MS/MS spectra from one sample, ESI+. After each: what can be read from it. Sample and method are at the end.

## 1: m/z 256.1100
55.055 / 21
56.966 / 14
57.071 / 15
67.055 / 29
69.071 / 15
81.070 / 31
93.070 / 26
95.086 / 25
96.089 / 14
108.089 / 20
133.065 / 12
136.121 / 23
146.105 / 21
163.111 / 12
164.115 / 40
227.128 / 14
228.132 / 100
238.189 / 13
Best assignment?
Tentative composition C13H19ClNO2+. The call may need more than this one scan. Much of the strong signal is not assigned to this ion. Eluted at 5.4 min.

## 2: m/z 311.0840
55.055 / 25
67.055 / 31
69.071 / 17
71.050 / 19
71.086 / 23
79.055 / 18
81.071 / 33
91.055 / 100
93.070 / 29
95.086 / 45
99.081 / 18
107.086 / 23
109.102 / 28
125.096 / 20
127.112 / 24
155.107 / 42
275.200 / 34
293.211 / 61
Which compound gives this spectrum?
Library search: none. No formula scored well. Fragments with one fitting formula: 109.102 C8H13+, 107.086 C8H11+, 95.086 C7H11+, 93.070 C7H9+, 91.055 C7H7+, 81.071 C6H9+, 79.055 C6H7+, 71.086 C5H11+, 71.050 C4H7O+, 69.071 C5H9+, 67.055 C5H7+, 55.055 C4H7+. Eluted at 5.4 min.

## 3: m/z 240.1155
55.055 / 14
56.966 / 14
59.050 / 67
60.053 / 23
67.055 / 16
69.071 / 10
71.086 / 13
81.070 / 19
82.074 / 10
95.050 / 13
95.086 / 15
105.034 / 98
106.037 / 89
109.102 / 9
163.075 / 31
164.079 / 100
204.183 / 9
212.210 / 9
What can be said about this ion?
Tentative composition C13H19ClNO+. Class: Benzene and substituted derivatives. A better scan would help confirm this. (p = 0.69). Eluted at 5.4 min.
Fragment ions: 55.055: C4H7+ | 59.050: C3H7O+ | 67.055: C5H7+ | 69.071: C5H9+ | 71.086: C5H11+ | 81.070: C6H9+ | 95.050: C6H7O+ | 95.086: C7H11+ | 105.034: C7H5O+ | 109.102: C8H13+

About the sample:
Source given for the study: chemicals
Instrument: Q Exactive Plus
Run details: material: carnitine; setting: Floor surface; time: 10080 min; dose: 1 uM
Title: Swabbing Project Massive Documents data
